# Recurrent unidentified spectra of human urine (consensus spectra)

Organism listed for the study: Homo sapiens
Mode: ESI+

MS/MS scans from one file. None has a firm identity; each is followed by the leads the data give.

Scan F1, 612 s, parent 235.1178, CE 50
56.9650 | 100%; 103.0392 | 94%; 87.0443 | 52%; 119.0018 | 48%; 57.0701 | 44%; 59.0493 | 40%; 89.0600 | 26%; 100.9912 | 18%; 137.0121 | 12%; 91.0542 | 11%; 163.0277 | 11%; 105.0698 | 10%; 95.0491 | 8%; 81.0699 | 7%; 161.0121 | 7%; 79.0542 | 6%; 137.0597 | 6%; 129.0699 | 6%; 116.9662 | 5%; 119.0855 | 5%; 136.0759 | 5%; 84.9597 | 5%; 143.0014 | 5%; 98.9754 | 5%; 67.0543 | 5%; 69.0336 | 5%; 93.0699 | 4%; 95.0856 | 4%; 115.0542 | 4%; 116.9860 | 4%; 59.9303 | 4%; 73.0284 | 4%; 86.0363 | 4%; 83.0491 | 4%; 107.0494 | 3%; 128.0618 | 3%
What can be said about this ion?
Ion formula probably C10H19O6+. The call may need more than this one scan.

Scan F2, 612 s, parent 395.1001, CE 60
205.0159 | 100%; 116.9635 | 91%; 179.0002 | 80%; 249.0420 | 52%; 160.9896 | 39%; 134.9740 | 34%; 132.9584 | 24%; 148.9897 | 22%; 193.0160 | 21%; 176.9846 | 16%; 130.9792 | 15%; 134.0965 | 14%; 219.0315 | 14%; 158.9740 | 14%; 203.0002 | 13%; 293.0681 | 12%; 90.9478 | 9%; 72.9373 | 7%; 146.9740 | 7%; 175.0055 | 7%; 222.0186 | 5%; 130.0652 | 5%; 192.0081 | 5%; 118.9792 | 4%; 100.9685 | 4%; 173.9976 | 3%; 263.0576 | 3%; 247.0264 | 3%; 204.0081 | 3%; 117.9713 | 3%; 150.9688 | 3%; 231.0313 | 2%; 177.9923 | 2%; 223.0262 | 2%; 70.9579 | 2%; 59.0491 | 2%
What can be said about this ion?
Reads as iron adduct ion (FeC14H27O9+).

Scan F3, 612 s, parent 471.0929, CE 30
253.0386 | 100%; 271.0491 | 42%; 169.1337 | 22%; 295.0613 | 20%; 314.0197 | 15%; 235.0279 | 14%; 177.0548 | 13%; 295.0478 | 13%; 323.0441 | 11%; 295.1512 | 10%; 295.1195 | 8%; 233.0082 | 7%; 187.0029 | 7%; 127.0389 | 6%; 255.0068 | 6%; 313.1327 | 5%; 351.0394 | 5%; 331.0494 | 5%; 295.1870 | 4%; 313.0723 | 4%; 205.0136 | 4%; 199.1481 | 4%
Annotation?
Candidate ion formulas, none certain: C16H19N6O9S+ 0.10. Precursor loses C6H8O6 to 295.0613. By mass alone: 169.1337 C9H17N2O+, 127.0389 C6H7O3+.

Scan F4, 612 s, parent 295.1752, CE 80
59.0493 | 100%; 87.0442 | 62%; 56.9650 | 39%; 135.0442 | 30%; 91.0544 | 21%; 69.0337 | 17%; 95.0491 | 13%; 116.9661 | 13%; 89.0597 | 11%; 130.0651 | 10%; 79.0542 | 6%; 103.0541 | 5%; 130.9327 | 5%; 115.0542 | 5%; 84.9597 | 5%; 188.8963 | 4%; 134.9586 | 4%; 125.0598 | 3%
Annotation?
Ion formula probably C13H27O7+.

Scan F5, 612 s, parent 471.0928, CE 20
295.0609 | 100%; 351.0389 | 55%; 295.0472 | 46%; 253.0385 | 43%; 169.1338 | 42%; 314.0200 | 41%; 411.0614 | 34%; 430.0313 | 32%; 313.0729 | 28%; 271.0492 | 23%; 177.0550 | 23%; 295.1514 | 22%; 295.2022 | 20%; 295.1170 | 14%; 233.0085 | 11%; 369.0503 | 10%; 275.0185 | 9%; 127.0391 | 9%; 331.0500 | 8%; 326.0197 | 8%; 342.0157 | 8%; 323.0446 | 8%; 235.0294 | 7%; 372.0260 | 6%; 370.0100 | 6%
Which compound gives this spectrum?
Precursor loses C6H8O6 to 295.0609. By mass alone: 169.1338 C9H17N2O+, 127.0391 C6H7O3+.

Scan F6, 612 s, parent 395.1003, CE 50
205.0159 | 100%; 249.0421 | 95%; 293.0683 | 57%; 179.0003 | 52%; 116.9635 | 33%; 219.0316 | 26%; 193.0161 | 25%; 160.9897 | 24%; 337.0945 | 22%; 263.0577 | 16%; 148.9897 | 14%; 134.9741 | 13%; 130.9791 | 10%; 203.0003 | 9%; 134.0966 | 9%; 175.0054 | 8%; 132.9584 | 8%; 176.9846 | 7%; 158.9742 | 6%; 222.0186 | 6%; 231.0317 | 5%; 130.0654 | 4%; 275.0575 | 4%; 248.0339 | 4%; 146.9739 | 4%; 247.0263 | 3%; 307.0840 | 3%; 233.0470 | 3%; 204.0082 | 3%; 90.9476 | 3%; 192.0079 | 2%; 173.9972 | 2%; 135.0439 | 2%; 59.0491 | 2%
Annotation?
Reads as iron adduct ion (FeC14H27O9+).

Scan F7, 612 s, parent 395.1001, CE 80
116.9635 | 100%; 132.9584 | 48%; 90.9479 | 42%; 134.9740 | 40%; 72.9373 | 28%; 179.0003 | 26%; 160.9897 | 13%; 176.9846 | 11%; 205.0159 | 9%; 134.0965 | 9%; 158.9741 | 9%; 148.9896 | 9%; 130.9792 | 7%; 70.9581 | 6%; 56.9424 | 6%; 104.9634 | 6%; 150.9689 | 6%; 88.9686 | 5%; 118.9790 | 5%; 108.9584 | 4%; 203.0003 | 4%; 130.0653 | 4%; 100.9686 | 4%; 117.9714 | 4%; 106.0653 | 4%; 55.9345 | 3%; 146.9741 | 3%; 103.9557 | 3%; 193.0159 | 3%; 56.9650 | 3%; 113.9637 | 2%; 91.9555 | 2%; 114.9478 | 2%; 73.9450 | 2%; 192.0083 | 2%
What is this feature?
Ion formula probably C22H16N2NaO4+. This scan alone may not settle the call. Much of the strong signal is not assigned to this ion.

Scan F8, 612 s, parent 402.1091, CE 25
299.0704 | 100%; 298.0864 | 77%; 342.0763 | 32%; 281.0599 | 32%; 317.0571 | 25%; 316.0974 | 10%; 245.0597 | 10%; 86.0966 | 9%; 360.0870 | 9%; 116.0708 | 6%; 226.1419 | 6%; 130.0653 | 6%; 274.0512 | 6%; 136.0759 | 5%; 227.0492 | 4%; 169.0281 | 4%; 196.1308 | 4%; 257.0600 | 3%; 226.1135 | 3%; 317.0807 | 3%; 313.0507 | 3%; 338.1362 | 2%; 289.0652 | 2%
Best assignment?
Candidate ion formulas, none certain: C22H16N3O5+ 0.64. If right, neutral C22H15N3O5, [M+H]+. By mass alone: 136.0759 C8H10NO+, 130.0653 C9H8N+, 116.0708 C5H10NO2+, 86.0966 C5H12N+.

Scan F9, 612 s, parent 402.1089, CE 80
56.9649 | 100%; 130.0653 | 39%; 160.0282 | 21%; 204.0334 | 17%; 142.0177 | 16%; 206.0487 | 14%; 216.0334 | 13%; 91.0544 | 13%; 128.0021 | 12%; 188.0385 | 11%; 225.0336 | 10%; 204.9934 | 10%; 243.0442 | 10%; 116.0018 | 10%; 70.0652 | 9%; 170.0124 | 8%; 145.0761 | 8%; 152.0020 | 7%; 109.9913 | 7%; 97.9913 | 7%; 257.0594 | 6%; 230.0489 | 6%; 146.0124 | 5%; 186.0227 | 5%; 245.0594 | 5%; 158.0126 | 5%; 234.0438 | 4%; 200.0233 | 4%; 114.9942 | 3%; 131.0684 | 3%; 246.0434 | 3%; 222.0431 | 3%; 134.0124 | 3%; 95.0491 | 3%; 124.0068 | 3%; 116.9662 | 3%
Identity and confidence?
By mass alone: 145.0761 C9H9N2+, 130.0653 C9H8N+, 91.0544 C7H7+, 70.0652 C4H8N+.

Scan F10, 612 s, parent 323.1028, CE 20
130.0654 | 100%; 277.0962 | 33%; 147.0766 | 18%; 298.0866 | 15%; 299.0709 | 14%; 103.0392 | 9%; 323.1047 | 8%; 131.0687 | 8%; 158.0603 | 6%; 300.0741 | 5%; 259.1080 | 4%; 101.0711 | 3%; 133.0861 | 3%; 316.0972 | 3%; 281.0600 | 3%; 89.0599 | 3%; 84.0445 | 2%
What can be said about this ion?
By mass alone: 147.0766 C5H11N2O3+, 130.0654 C9H8N+, 103.0392 C4H7O3+.

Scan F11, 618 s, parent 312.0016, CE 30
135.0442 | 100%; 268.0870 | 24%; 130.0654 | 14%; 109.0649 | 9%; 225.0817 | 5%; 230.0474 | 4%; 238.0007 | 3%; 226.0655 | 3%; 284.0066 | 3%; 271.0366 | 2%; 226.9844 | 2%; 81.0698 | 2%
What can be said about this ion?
By mass alone: 109.0649 C7H9O+.

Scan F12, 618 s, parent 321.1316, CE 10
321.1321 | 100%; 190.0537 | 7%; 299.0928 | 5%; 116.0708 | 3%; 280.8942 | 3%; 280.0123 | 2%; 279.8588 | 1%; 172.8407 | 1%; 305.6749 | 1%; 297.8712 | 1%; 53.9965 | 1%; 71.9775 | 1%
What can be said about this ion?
Composition C12H26KO7+; not identified further. Another ion of the same compound would help confirm this.

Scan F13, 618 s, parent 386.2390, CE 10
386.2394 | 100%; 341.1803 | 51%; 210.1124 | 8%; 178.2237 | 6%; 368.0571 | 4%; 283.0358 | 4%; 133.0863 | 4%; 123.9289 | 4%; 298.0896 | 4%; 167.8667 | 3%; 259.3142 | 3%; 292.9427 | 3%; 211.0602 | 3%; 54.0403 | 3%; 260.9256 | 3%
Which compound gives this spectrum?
Ion C16H36NO9+, likely [M+NH4]+ of C16H32O9; structure open. This scan alone may not settle the call.
Ranked candidates for C16H32O9 [M+NH4]+: CCOC(=O)COCCOCCOCCOCCOCCOCCO 42% | COC(=O)CCOCCOCCOCCOCCOCCOCCO 4% | none of these 54%

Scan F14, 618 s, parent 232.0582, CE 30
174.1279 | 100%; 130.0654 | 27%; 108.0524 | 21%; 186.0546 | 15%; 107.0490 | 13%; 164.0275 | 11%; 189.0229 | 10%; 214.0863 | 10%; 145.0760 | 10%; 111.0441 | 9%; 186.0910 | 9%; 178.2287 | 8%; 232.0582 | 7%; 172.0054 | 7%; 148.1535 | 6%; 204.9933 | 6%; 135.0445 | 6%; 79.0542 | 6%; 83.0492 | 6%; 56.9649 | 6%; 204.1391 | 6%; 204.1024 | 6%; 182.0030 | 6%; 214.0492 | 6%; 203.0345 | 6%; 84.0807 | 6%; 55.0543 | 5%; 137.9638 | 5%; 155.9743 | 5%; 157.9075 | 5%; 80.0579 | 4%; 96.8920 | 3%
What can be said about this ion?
By mass alone: 130.0654 C9H8N+, 111.0441 C6H7O2+, 107.0490 C7H7O+, 83.0492 C5H7O+, 79.0542 C6H7+, 55.0543 C4H7+.

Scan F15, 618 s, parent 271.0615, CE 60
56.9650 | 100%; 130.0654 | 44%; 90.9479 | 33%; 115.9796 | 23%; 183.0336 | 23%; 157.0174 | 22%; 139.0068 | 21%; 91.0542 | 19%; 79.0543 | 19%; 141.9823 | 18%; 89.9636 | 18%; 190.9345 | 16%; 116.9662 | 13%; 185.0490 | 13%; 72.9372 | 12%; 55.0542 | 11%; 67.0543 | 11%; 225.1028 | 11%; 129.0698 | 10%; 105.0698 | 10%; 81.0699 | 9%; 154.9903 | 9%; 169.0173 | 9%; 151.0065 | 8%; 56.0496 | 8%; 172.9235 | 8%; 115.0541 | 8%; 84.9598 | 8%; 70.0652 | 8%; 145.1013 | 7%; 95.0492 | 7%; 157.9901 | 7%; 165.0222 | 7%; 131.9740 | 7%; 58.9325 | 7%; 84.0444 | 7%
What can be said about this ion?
By mass alone: 130.0654 C9H8N+, 129.0698 C10H9+, 105.0698 C8H9+, 91.0542 C7H7+, 81.0699 C6H9+, 79.0543 C6H7+, 67.0543 C5H7+, 55.0542 C4H7+.

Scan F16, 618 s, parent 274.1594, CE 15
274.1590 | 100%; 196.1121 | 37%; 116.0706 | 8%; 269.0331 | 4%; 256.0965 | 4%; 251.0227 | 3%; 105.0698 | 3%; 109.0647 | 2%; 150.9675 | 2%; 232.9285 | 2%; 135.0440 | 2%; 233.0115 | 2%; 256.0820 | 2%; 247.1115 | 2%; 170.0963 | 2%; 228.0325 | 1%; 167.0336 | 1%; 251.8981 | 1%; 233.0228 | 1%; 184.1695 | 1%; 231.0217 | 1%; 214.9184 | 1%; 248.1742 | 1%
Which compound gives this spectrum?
Ion C20H20N+, likely [M+H]+ of C20H19N; structure open. This scan alone may not settle the call.
Ranked candidates for C20H19N [M+H]+: N-phenyl-2-(1-phenylethyl)aniline, CC(c1ccccc1)c1ccccc1Nc1ccccc1 36% | CC(c1ccccc1)c1cccc(-c2ccccc2)c1N (in silico) 7% | none of these 57%
